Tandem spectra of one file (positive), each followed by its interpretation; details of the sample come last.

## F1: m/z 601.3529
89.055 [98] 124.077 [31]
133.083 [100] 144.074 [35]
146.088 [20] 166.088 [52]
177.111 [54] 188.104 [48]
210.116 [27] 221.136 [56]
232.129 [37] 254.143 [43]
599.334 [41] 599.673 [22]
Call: Unassigned. Retention time: 190 s.

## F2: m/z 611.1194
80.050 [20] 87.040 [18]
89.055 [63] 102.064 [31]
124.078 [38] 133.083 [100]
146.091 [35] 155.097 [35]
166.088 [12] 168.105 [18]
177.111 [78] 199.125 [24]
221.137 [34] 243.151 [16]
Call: By mass alone: 102.064 C3H8N3O+, 80.050 C5H6N+. Retention time: 197 s.

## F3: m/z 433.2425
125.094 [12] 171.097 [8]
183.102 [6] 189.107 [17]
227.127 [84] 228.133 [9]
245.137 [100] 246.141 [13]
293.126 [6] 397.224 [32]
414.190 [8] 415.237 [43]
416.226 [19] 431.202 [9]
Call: Tentative composition C21H37O9+. Retention time: 207 s.
Peak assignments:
- 125.094: C8H13O+
- 227.127: C12H19O4+
- 245.137: C12H21O5+

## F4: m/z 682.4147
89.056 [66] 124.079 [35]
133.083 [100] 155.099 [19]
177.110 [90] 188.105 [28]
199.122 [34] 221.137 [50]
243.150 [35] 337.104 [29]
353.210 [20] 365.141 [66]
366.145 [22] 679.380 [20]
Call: Tentative composition C29H64NO16+. The call may need more than this one scan. Some main peaks are unassigned, so the spectrum may be mixed. Retention time: 194 s.

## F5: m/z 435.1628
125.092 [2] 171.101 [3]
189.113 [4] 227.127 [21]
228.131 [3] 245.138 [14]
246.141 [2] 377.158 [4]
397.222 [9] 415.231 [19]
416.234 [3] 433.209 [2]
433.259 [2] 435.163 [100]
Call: Tentative composition C20H28NaO9+. A better scan would help confirm this. Confidence 0.76. Retention time: 208 s.
Peak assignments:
- 125.092: C6H14NaO+
- 171.101: C9H15O3+
- 227.127: C12H19O4+
- 245.138: C12H21O5+
- 435.163: C20H28NaO9+ (precursor)

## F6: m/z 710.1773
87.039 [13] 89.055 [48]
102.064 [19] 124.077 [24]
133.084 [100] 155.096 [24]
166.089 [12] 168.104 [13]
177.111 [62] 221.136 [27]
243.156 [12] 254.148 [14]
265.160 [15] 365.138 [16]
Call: Unknown. Retention time: 201 s.

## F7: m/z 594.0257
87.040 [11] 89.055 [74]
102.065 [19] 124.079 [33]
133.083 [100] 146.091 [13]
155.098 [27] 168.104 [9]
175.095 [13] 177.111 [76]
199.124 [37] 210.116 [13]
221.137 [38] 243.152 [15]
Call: Not annotated. Retention time: 190 s.

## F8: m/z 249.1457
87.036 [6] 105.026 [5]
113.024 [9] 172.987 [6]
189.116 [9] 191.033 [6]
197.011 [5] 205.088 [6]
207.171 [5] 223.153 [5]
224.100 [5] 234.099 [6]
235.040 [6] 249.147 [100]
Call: Ion formula C13H22NaO3+; adduct and structure open. This ion alone may not settle the call. Retention time: 211 s.

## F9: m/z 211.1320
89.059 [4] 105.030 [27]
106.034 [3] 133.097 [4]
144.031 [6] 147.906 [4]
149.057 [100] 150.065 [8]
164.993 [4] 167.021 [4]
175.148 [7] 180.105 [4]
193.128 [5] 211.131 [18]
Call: Likely formula C12H18O3 ([M+H]+, ion C12H19O3+). A better scan would help confirm this. Confidence 0.90. Retention time: 214 s.
Peak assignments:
- 149.057: C9H9O2+ (C3H10O lost)
- 211.131: C12H19O3+ (precursor)

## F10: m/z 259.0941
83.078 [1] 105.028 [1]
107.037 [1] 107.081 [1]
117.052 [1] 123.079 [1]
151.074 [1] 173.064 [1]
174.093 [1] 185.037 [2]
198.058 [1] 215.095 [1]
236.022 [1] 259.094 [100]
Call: Tentative composition C13H16NaO4+. A better scan would help confirm this. Retention time: 213 s.

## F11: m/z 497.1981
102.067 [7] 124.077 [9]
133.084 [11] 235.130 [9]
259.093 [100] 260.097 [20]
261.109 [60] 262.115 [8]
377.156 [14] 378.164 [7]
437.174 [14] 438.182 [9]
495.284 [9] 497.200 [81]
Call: Tentative composition C22H34NaO11+. A better scan would help confirm this. Confidence 0.72. Retention time: 211 s.
Peak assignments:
- 133.084: C6H13O3+
- 437.174: C20H30NaO9+ (C2H4O2 lost)
- 497.200: C22H34NaO11+ (precursor)

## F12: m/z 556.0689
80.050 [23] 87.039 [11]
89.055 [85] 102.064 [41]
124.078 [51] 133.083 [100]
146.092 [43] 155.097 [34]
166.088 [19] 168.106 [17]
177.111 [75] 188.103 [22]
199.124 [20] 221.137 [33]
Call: By mass alone: 102.064 C3H8N3O+, 80.050 C5H6N+. Retention time: 195 s.

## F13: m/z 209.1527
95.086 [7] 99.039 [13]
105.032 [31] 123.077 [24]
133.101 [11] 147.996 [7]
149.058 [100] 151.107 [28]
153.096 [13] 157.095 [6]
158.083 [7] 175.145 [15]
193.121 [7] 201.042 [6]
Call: Tentative composition C13H21O2+. A better scan would help confirm this. Some main peaks are unassigned, so the spectrum may be mixed. Retention time: 212 s.

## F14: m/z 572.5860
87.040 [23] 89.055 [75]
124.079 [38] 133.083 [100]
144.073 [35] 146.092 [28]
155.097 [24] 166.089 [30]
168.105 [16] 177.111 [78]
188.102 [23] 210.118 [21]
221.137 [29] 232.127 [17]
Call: Unassigned. Retention time: 196 s.

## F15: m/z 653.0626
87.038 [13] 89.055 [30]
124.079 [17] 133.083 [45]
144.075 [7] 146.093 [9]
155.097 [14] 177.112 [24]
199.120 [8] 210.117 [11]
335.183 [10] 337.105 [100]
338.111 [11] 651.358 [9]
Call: By mass alone: 144.075 C5H10N3O2+. Retention time: 193 s.

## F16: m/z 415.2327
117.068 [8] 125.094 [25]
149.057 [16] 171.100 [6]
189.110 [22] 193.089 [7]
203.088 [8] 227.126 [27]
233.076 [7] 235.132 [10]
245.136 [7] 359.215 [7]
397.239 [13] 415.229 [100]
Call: Ion formula C21H35O8+; adduct and structure open. This ion alone may not settle the call. Retention time: 209 s.

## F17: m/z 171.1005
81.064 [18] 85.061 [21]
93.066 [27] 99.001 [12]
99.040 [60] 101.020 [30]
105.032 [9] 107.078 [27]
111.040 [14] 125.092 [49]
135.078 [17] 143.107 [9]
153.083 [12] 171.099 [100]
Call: Ion formula C9H15O3+; adduct and structure open. A better scan would help confirm this. Some main peaks are unassigned, so the spectrum may be mixed. Retention time: 204 s.

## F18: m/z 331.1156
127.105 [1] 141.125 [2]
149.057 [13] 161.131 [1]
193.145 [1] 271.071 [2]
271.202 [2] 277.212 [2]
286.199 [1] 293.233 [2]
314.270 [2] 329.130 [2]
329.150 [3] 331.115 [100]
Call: Ion formula C18H19O6+; adduct and structure open. A better scan would help confirm this. Retention time: 210 s.

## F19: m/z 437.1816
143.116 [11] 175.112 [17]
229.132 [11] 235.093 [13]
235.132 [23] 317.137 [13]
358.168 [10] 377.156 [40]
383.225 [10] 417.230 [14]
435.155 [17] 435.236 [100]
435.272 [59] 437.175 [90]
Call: Tentative composition C20H30NaO9+. A better scan would help confirm this. Retention time: 210 s.

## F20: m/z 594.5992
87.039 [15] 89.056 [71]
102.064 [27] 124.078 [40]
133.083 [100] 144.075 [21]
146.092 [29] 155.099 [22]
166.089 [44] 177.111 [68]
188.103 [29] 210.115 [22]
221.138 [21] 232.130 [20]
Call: By mass alone: 102.064 C3H8N3O+. Retention time: 196 s.

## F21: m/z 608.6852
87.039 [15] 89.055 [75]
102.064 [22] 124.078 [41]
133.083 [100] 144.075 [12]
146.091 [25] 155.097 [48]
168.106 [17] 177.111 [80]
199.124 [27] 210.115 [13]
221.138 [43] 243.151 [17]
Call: By mass alone: 144.075 C5H10N3O2+, 102.064 C3H8N3O+. Retention time: 190 s.

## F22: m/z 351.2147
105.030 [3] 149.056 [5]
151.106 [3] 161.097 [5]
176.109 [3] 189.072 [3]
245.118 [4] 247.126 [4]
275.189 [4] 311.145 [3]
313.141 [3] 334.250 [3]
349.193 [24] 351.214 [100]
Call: Tentative composition C20H31O5+. A better scan would help confirm this. Retention time: 213 s.

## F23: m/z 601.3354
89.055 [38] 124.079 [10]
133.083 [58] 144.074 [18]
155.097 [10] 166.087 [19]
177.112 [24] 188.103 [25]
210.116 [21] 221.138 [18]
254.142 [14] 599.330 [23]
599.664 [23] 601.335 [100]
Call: Tentative composition C32H50NaO9+. This ion alone may not settle the call. Retention time: 190 s.

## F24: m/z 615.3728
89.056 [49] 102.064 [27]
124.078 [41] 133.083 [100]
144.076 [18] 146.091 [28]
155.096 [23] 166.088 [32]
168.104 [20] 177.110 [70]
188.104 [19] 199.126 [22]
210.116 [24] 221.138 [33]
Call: Ion formula C32H55O11+; adduct and structure open. A better scan would help confirm this. Some main peaks are unassigned, so the spectrum may be mixed. Retention time: 198 s.

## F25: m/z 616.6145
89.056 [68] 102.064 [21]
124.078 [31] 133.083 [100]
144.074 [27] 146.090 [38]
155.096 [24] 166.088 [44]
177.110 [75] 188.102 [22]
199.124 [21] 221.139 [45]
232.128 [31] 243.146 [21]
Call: By mass alone: 146.090 C5H12N3O2+, 144.074 C5H10N3O2+, 102.064 C3H8N3O+. Retention time: 197 s.

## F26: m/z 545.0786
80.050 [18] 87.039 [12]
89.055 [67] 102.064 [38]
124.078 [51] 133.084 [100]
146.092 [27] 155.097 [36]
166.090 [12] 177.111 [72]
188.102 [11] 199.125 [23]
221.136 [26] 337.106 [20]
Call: By mass alone: 80.050 C5H6N+. Retention time: 195 s.

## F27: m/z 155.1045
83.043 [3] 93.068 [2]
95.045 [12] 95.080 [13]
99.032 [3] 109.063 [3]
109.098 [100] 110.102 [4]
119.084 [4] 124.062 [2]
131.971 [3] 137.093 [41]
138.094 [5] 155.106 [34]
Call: Tentative composition C7H16NaO2+. Confidence 0.70. Retention time: 214 s.
Peak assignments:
- 95.045: C4H8NaO+ (C3H8O lost)
- 137.093: C7H14NaO+ (H2O lost)

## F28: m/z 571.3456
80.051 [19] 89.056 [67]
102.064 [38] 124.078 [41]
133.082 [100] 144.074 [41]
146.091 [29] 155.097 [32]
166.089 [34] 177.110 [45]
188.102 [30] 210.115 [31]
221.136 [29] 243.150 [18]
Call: Tentative composition C30H51O10+. A better scan would help confirm this. Some main peaks are unassigned, so the spectrum may be mixed. Retention time: 196 s.

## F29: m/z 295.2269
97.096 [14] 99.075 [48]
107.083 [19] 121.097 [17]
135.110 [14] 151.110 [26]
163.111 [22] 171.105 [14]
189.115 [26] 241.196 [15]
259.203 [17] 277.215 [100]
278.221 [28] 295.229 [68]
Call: Mass differences fit H2O to 277.215, 2 H2O to 259.203, 3 H2O to 241.196. Retention time: 202 s.

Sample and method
Source: Homo sapiens
Mass spectrometer: maXis
Material: skin
Clinical group: healthy
Study: DrugMetabolism
MassIVE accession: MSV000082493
